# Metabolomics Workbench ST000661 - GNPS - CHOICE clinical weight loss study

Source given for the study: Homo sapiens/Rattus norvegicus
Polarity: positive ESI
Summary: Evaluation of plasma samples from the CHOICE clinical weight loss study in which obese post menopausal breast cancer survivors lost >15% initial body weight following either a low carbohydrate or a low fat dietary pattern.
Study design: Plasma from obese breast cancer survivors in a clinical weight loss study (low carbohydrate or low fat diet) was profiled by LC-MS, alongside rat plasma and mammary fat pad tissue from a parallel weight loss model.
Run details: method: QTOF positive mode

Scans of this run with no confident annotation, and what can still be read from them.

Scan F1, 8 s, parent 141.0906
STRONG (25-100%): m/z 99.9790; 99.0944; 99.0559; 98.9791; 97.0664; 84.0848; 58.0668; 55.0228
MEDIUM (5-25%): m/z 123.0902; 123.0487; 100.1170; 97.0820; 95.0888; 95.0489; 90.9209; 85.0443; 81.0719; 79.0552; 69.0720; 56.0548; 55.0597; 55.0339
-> Assigned ions: 95.0489 C6H7O+, 79.0552 C6H7+. Composition C8H13O2+; not identified further.

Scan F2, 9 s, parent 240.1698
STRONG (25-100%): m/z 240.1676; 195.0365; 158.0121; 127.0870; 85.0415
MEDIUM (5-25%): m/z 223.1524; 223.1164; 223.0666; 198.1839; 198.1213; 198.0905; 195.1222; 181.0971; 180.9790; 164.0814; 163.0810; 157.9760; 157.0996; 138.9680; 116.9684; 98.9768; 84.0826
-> Precursor loses C3H9N to 181.0971.

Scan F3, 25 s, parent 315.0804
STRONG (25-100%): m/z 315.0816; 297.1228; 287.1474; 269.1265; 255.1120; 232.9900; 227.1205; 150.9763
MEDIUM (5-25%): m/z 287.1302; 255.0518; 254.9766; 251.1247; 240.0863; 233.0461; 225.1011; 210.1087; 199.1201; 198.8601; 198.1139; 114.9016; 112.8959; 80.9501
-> Tentative composition C10H16N2NaO8+. The call may need more than this one scan.

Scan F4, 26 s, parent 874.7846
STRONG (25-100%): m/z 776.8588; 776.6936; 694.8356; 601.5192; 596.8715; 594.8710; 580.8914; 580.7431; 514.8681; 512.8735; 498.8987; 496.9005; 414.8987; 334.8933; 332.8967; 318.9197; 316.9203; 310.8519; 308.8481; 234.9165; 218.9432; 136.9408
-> Fragments: 776.6936 C52H90NO3+, 601.5192 C39H69O4+. Tentative composition C55H104NO6+. Much of the strong signal is not assigned to this ion.

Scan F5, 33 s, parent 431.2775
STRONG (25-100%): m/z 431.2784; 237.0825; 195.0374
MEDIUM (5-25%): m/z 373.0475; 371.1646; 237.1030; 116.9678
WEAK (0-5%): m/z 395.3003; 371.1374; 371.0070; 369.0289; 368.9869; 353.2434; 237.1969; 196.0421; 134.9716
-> Composition C24H40NaO5+; not identified further. This ion alone may not settle the call.

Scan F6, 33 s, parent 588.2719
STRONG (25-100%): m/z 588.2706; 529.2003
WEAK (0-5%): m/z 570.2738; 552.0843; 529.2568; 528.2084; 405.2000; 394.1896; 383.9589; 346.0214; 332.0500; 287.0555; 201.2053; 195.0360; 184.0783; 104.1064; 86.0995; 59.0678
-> Precursor loses C3H9N to 529.2003. Low-mass fragments fit 104.1064 C5H14NO+.

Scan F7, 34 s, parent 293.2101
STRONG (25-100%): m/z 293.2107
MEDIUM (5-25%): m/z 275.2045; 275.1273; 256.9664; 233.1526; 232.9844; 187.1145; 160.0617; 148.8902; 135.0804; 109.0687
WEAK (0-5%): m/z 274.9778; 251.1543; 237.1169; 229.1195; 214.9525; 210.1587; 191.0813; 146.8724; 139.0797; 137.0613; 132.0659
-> No confident match or formula.

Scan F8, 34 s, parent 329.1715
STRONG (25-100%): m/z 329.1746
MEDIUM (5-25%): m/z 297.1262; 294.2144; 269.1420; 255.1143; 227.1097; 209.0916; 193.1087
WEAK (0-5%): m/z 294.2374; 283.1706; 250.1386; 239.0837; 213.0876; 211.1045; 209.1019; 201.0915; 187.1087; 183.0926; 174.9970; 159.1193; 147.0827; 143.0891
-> Unassigned.

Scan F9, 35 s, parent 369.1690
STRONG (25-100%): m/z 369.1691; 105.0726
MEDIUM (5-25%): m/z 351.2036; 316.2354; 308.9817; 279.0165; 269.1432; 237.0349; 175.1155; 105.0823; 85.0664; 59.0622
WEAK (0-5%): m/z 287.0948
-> Tentative composition C22H25O5+. This ion alone may not settle the call.

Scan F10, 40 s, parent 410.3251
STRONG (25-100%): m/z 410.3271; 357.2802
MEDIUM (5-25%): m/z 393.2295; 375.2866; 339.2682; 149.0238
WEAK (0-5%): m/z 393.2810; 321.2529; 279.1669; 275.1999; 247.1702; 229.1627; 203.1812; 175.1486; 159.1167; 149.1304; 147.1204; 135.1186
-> Precursor loses H2O + NH3 to 375.2866. Tentative composition C24H44NO4+. The call may need more than this one scan. Confidence 0.66.

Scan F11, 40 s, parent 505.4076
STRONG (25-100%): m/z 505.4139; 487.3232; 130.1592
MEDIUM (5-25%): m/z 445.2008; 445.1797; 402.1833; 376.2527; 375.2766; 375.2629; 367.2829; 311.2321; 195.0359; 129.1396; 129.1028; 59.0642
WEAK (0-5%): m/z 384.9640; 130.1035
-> Low-mass fragments fit 130.1592 C8H20N+, 129.1396 C7H17N2+.

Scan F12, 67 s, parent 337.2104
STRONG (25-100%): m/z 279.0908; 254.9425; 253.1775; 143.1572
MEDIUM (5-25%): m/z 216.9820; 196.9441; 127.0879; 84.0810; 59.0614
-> Low-mass fragments fit 127.0879 C6H11N2O+, 84.0810 C5H10N+, 59.0614 C2H7N2+. Often a marker: 84.0810 (lysine or pipecolate immonium); isomers are possible.

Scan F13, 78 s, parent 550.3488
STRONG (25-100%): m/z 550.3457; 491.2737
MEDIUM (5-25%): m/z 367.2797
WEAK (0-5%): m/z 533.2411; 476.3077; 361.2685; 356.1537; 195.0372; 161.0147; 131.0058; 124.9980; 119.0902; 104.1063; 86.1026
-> Precursor loses C3H9N to 491.2737. Low-mass fragments fit 104.1063 C5H14NO+.

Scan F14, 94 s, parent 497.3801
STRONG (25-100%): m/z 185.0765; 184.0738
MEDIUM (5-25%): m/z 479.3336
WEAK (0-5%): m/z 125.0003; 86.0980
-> A weak lead: LPC O-17:0, C25H54NO6P, [M+H]+. What was isolated is the M+1 isotope of that ion. Confidence 0.59.

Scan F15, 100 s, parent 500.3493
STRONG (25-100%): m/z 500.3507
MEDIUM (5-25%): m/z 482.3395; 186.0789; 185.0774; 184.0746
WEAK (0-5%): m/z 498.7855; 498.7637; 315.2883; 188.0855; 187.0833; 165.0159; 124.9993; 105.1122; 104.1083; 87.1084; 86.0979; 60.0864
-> Precursor loses H2O to 482.3395. Low-mass fragments fit 104.1083 C5H14NO+. Often a marker: 104.1083 (choline); isomers are possible.

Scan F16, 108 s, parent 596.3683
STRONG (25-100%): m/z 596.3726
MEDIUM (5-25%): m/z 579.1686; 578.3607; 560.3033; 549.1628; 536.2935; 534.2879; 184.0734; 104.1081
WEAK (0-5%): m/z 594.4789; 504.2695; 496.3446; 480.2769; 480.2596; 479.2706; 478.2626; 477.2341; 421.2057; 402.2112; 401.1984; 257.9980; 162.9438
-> Precursor loses H2O to 578.3607. Low-mass fragments fit 104.1081 C5H14NO+. Often a marker: 104.1081 (choline); isomers are possible.

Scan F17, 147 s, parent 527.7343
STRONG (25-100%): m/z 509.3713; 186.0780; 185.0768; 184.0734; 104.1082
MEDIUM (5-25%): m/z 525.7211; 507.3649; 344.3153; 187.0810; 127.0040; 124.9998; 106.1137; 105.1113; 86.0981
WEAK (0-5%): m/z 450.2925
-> Low-mass fragments fit 127.0040 C5H3O4+, 104.1082 C5H14NO+. Often a marker: 104.1082 (choline); isomers are possible.

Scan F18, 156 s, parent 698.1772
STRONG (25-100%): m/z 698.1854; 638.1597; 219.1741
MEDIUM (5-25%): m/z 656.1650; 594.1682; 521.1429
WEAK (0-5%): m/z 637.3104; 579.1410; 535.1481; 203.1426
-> Precursor loses C2H2O to 656.1650, C2H4O2 to 638.1597.

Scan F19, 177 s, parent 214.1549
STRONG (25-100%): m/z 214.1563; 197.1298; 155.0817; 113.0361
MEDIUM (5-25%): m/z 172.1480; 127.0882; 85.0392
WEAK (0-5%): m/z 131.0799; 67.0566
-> Precursor loses C3H9N to 155.0817. Tentative composition C10H20N3O2+. The call may need more than this one scan. Confidence 0.62.

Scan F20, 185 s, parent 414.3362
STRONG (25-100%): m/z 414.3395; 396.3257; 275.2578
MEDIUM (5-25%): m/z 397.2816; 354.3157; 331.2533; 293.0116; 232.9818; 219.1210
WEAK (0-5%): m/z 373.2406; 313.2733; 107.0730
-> Precursor loses H2O to 396.3257, C2H4O2 to 354.3157. Peaks explained: 396.3257 C27H42NO+, 354.3157 C25H40N+. Tentative composition C27H44NO2+. Confidence 0.50.
Chance of each structure for C27H43NO2 [M+H]+: 16% CC1CCC2N(C1)CC1C3CC4C(CC=C5CC(O)CCC54C)C3CCC1C2(C)O; 7% CC(C)CCCC(C)C1CCC2C3CC(=O)C4=CNC(=O)CCC4(C)C3CCC12C; 77% not listed

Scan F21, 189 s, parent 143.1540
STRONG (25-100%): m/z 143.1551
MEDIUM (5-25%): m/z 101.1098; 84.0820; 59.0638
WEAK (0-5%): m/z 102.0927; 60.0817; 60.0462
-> Assigned ions: 84.0820 C5H10N+, 60.0817 C3H10N+. Ion C8H19N2+, likely [M+H]+ of C8H18N2; structure open.

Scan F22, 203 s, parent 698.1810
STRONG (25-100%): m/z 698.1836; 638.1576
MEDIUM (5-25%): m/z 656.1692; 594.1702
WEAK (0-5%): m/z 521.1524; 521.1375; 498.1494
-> Precursor loses C2H2O to 656.1692, C2H4O2 to 638.1576. Formula candidates: C26H36NO21+ 0.15.
